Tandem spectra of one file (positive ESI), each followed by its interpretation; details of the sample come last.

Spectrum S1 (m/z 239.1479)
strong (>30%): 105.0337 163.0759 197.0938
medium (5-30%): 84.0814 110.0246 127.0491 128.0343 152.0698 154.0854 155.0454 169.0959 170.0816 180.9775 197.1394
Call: Small ions: 84.0814 C5H10N+. No confident formula. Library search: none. Retention 0.2 min.

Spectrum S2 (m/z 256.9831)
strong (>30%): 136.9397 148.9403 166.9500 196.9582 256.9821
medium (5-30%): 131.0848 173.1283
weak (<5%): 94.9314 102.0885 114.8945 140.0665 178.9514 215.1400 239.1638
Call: Likely inorganic or metal-containing ion. Retention 0.4 min.

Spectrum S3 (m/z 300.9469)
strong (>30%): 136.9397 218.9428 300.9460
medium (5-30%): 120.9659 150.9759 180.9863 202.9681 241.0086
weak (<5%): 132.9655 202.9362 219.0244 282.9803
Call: Likely inorganic or metal-containing ion. Retention 0.4 min.

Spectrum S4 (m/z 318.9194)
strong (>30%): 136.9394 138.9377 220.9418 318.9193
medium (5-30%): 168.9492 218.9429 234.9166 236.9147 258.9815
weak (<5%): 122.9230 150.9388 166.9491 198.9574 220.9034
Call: Likely inorganic or metal-containing ion. Retention 0.4 min.

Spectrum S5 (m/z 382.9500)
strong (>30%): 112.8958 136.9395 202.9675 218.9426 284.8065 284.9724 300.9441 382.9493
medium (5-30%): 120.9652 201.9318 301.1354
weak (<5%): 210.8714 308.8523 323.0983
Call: Likely inorganic or metal-containing ion. Retention 0.4 min.

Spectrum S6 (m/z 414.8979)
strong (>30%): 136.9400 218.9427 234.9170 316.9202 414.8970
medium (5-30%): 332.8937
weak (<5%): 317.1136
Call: Likely inorganic or metal-containing ion. Retention 0.4 min.

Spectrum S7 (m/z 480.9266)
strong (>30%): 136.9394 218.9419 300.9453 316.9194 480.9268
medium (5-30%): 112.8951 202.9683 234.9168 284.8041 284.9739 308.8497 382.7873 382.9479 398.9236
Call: Likely inorganic or metal-containing ion. Retention 0.4 min.

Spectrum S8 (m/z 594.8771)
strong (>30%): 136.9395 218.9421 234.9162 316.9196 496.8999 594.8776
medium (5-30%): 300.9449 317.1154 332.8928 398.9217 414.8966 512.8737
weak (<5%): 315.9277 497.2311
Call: Likely inorganic or metal-containing ion. Retention 0.4 min.

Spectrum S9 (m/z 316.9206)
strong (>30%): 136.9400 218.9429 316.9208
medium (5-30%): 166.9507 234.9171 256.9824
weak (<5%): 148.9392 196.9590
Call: Reads as salt cluster ion (C4H9O8PNaK2+). Retention 0.4 min.

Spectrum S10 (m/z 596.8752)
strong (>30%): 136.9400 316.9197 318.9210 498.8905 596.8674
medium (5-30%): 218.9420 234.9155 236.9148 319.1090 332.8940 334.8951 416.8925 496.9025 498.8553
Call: Likely inorganic or metal-containing ion. Retention 0.5 min.

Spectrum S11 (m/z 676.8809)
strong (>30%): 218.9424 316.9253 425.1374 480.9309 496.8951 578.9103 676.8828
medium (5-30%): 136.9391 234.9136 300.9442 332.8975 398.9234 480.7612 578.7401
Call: Likely inorganic or metal-containing ion. A better scan would help confirm this. Retention 0.5 min.

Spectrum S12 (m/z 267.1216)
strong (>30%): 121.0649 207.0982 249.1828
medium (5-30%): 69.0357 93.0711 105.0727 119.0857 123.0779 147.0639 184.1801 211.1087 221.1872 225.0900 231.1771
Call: Tentative composition C12H20NaO5+. This spectrum alone may not be enough to confirm it. Retention 0.5 min.

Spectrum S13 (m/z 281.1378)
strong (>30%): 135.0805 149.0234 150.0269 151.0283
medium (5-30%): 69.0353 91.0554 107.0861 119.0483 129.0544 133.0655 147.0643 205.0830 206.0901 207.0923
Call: Neutral losses: C6H10O4 to 135.0805. Small ions: 107.0861 C8H11+. No confident formula. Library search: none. Retention 0.5 min.

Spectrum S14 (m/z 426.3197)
strong (>30%): 355.2625 [C24H35O2+ loss of H9NO3] 373.2732 [C24H37O3+ loss of 2 H2O + NH3]
medium (5-30%): 337.2523 [C24H33O+ loss of H11NO4] 391.2837 [C24H39O4+ loss of H2O + NH3] 426.3218 [C24H44NO5+ precursor]
weak (<5%): 213.1627 245.1532 319.2396 424.7904
Call: [M+NH4]+ of C24H40O5; best candidate, uncertain: cholic acid, CC(CCC(=O)O)C1CCC2C3C(O)CC4CC(O)CCC4(C)C3CC(O)C12C. Retention 0.6 min.
Chance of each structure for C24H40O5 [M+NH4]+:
cholic acid, CC(CCC(=O)O)C1CCC2C3C(O)CC4CC(O)CCC4(C)C3CC(O)C12C 64%
avicholic acid, CC(CCC(=O)O)C1C(O)CC2C3C(O)CC4CC(O)CCC4(C)C3CCC21C 4%
none of these 32%

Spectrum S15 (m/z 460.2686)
strong (>30%): 460.2678 [C26H38NO6+ precursor]
medium (5-30%): 119.0858 [C9H11+] 415.2117 [C24H31O6+ loss of C2H7N] 443.2058
weak (<5%): 107.0862 129.0553 135.0806 [C9H11O+] 281.1411 [C18H19NO2+•] 397.2124
Call: Tentative composition C26H38NO6+. Retention 0.6 min.

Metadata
Study design: Untargeted lipidomics compares hepatic lipid profiles of wild type and knockout mice fed a high fat diet for 10 weeks. Each sample pooled liver tissue from three mice of the same group.
Method: QTOF positive mode
Run type: pooled QC
Title: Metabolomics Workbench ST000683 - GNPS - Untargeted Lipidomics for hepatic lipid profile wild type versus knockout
Keywords: Metabolomics Workbench, ST000683, MS analysis
MassIVE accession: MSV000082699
